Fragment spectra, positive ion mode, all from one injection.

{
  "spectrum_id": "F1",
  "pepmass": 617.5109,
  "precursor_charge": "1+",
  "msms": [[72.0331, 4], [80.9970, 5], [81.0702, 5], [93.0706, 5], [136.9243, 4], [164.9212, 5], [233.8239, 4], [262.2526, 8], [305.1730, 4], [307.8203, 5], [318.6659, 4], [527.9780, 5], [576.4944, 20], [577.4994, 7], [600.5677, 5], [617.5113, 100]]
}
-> Small ions: 93.0706 C7H9+, 81.0702 C6H9+. No confident formula. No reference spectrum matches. RT = 6.7 min

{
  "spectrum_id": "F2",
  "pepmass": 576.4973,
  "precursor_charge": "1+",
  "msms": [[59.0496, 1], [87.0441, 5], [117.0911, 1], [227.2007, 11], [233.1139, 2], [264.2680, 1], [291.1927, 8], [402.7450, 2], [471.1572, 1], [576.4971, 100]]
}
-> Tentatively the lipid Cer 34:1;O3 (C34H67NO4, [M+Na]+). Another ion of the same compound would help confirm this. Estimated probability 0.57. RT = 6.6 min.
Assigned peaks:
- 59.0496 C3H7O+
- 87.0441 C4H7O2+
- 117.0911 C6H13O2+
- 227.2007 C14H27O2+
- 291.1927 C16H28NaO3+
- 576.4971 C34H67NNaO4+ precursor

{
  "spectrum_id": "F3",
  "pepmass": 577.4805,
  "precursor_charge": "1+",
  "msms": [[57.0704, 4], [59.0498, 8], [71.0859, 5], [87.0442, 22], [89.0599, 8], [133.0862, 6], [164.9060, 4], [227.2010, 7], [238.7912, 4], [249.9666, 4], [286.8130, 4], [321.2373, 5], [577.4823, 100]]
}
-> Small ions: 89.0599 C4H9O2+, 87.0442 C4H7O2+, 71.0859 C5H11+, 59.0498 C3H7O+, 57.0704 C4H9+. Possible markers: 89.0599 (polyethylene glycol unit). No confident formula. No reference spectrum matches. RT = 6.5 min

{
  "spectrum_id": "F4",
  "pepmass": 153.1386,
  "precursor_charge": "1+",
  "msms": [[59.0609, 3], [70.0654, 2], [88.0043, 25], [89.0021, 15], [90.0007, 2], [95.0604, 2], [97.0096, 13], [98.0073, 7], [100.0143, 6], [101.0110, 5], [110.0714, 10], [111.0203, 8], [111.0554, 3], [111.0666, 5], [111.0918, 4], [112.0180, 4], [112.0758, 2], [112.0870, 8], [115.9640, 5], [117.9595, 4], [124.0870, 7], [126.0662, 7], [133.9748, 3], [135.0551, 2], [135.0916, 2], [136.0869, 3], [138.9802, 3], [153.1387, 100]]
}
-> Ion formula probably C9H17N2+. This scan alone may not settle the call. RT = 6.7 min

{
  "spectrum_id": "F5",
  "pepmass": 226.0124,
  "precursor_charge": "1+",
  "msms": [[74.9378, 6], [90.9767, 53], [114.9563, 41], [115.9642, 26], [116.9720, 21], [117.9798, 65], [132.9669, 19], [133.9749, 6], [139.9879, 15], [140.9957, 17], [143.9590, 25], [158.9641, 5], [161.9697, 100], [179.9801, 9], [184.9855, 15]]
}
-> Likely inorganic or metal-containing ion. Estimated probability 0.80. RT = 6.6 min

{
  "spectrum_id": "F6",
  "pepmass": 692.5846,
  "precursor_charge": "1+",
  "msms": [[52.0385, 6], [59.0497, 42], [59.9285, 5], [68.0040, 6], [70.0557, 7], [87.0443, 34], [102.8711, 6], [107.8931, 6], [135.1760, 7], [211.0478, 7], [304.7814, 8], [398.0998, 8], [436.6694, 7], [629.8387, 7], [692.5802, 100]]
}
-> Small ions: 87.0443 C4H7O2+, 59.0497 C3H7O+. No confident formula. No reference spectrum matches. RT = 6.6 min

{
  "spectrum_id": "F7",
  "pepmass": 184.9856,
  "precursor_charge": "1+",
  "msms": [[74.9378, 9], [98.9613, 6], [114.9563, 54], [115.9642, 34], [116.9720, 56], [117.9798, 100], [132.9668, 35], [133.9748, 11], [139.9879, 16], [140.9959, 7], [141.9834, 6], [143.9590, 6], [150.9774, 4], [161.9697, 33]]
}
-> Likely inorganic or metal-containing ion. Estimated probability 0.80. RT = 6.6 min

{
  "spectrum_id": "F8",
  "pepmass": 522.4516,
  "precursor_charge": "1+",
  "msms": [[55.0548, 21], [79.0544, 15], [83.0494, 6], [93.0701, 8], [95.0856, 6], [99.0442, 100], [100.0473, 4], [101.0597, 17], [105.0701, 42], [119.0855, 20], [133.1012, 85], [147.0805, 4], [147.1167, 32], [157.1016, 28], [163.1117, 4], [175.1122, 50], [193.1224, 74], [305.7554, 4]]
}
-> Ranked ion formulas (unconfirmed): C32H60NO4+ (score 0.78, explains 93%). If C32H60NO4+: peaks explained: 193.1224 C12H17O2+, 175.1122 C12H15O+, 163.1117 C11H15O+, 157.1016 C12H13+, 147.1167 C11H15+, 147.0805 C10H11O+, 133.1012 C10H13+, 119.0855 C9H11+, 105.0701 C8H9+, 101.0597 C5H9O2+, 99.0442 C5H7O2+, 95.0856 C7H11+, 93.0701 C7H9+, 83.0494 C5H7O+, 79.0544 C6H7+, 55.0548 C4H7+. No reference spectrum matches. RT = 6.5 min

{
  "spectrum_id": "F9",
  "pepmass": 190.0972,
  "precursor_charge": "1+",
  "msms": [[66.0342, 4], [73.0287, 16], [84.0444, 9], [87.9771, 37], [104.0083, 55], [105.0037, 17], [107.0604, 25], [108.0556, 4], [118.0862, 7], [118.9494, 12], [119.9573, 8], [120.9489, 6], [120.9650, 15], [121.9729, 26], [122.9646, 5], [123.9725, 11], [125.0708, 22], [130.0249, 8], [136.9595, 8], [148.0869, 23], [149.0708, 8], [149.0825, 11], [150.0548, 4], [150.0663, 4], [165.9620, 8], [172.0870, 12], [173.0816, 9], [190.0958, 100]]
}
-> Losses from the precursor: H2O to 172.0870, C2H2O to 148.0869. Small ions: 107.0604 C6H7N2+, 84.0444 C4H6NO+, 66.0342 C4H4N+. Possible markers: 84.0444 (glutamate or glutamine fragment). No confident formula. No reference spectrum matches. RT = 6.5 min

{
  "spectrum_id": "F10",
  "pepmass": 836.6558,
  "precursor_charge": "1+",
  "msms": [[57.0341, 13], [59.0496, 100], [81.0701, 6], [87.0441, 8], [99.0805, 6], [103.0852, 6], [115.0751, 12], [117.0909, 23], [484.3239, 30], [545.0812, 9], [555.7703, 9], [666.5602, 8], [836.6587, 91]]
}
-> Probably HexCer 41:1;O3, C47H91NO9, as [M+Na]+. Another ion of the same compound would help confirm this. Estimated probability 0.72. RT = 6.7 min.
Assigned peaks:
- 57.0341 C3H5O+
- 59.0496 C3H7O+
- 81.0701 C6H9+
- 87.0441 C4H7O2+
- 99.0805 C6H11O+
- 115.0751 C6H11O2+
- 117.0909 C6H13O2+
- 836.6587 C47H91NNaO9+ precursor

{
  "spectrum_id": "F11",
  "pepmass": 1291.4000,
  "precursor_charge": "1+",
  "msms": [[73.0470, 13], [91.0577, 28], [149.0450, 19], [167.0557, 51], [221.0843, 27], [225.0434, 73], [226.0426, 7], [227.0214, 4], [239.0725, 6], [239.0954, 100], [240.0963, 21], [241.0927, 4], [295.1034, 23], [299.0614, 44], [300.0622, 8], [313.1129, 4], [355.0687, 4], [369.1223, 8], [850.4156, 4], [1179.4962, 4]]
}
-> Likely siloxane background ion. Estimated probability 0.95. RT = 6.7 min

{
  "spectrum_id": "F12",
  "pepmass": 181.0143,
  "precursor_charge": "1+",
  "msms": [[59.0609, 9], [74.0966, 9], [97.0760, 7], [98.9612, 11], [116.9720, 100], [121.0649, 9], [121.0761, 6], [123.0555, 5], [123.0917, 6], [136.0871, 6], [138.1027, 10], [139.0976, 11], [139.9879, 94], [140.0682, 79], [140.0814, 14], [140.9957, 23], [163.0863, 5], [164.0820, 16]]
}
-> Probably not a sample metabolite as such: nickel adduct ion, NiC6H9N3+. Estimated probability 0.54. RT = 6.7 min

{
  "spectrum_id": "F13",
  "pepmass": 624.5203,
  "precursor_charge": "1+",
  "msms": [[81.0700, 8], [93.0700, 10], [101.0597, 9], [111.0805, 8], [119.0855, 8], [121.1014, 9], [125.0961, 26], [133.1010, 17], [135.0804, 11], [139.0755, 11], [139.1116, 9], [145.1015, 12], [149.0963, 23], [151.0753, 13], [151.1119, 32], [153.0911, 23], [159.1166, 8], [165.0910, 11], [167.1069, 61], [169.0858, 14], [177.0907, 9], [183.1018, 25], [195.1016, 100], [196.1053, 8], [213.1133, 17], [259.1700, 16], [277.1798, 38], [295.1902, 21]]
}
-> Ion formula probably C37H70NO6+. Estimated probability 0.52. RT = 6.5 min.
Assigned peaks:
- 81.0700 C6H9+
- 93.0700 C7H9+
- 101.0597 C5H9O2+
- 111.0805 C7H11O+
- 119.0855 C9H11+
- 125.0961 C8H13O+
- 133.1010 C10H13+
- 135.0804 C9H11O+
- 139.0755 C8H11O2+
- 139.1116 C9H15O+
- 145.1015 C11H13+
- 149.0963 C10H13O+
- 151.0753 C9H11O2+
- 151.1119 C10H15O+
- 153.0911 C9H13O2+
- 159.1166 C12H15+
- 165.0910 C10H13O2+
- 167.1069 C10H15O2+
- 169.0858 C9H13O3+
- 177.0907 C11H13O2+
- 183.1018 C10H15O3+
- 195.1016 C11H15O3+
- 213.1133 C11H17O4+
- 259.1700 C17H23O2+
- 277.1798 C17H25O3+
- 295.1902 C17H27O4+

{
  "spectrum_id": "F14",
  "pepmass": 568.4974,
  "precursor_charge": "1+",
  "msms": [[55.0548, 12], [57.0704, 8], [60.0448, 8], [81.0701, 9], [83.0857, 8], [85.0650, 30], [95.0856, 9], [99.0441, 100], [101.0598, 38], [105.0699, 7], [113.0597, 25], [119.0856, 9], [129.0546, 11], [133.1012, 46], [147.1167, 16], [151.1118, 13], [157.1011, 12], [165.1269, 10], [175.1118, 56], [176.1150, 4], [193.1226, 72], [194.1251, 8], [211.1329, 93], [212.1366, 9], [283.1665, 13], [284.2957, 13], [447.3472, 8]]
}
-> Small ions: 157.1011 C12H13+, 147.1167 C11H15+, 133.1012 C10H13+, 119.0856 C9H11+, 105.0699 C8H9+, 95.0856 C7H11+, 83.0857 C6H11+, 81.0701 C6H9+, 60.0448 C2H6NO+, 57.0704 C4H9+, 55.0548 C4H7+. Ranked ion formulas (unconfirmed): C34H66NO5+ (score 0.19, explains 93%). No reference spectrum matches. RT = 6.6 min

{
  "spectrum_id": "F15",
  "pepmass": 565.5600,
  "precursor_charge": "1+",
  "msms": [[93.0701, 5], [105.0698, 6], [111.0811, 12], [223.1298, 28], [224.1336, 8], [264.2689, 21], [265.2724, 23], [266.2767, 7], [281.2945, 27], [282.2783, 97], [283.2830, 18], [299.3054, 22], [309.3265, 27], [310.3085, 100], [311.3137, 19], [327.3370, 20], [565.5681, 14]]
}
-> Small ions: 111.0811 C7H11O+, 105.0698 C8H9+. No confident formula. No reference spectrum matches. RT = 6.5 min

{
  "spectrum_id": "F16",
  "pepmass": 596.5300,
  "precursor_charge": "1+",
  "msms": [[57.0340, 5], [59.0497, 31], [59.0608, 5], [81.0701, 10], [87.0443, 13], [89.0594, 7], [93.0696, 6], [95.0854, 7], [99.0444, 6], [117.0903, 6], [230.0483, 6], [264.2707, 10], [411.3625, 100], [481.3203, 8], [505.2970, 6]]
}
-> Small ions: 95.0854 C7H11+, 93.0696 C7H9+, 89.0594 C4H9O2+, 87.0443 C4H7O2+, 81.0701 C6H9+, 59.0608 C2H7N2+, 59.0497 C3H7O+. No confident formula. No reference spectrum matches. RT = 6.6 min

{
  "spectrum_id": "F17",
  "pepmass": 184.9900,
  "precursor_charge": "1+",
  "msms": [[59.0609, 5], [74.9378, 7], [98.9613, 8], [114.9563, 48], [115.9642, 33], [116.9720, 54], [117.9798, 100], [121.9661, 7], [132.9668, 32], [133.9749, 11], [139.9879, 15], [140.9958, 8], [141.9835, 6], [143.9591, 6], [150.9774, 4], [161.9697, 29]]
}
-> Likely inorganic or metal-containing ion. Estimated probability 0.80. RT = 6.8 min

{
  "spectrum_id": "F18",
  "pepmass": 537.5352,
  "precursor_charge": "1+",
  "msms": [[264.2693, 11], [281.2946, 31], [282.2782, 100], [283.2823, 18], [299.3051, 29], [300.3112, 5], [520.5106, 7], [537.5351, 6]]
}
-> [M+H]+ of C34H68N2O2; a weak lead is N-[2-(hexadecanoylamino)ethyl]hexadecanamide, CCCCCCCCCCCCCCCC(=O)NCCNC(=O)CCCCCCCCCCCCCCC or something close to it. Class: Fatty Acyls. Estimated probability 0.67. RT = 6.8 min.
Assigned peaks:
- 264.2693 C18H34N+
- 281.2946 C18H37N2+
- 282.2782 C18H36NO+
- 299.3051 C18H39N2O+
- 520.5106 C34H66NO2+
- 537.5351 C34H69N2O2+ precursor
Ranked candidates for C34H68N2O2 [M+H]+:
- 0.67 N-[2-(hexadecanoylamino)ethyl]hexadecanamide, CCCCCCCCCCCCCCCC(=O)NCCNC(=O)CCCCCCCCCCCCCCC
- 0.33 something else

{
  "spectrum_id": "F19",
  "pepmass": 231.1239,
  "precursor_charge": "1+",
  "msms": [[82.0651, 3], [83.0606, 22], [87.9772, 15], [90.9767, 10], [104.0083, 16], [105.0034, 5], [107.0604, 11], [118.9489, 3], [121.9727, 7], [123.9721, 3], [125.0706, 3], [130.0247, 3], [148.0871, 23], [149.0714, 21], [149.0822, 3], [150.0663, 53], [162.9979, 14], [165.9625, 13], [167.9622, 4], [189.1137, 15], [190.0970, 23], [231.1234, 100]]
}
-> The ion is C12H15N4O+. This scan alone may not settle the call. Estimated probability 0.95. RT = 6.8 min.
Assigned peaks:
- 82.0651 C5H8N+
- 83.0606 C4H7N2+
- 107.0604 C6H7N2+
- 125.0706 C6H9N2O+
- 148.0871 C8H10N3+
- 149.0714 C8H9N2O+
- 149.0822 C7H9N4+
- 150.0663 C7H8N3O+
- 189.1137 C10H13N4+
- 190.0970 C10H12N3O+
- 231.1234 C12H15N4O+ precursor

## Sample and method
Sample origin: Homo sapiens
Instrument: Q Exactive
Method: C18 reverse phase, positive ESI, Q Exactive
Extract: ethanol-water (9:1)
Material: feces
Time: day 2
Repository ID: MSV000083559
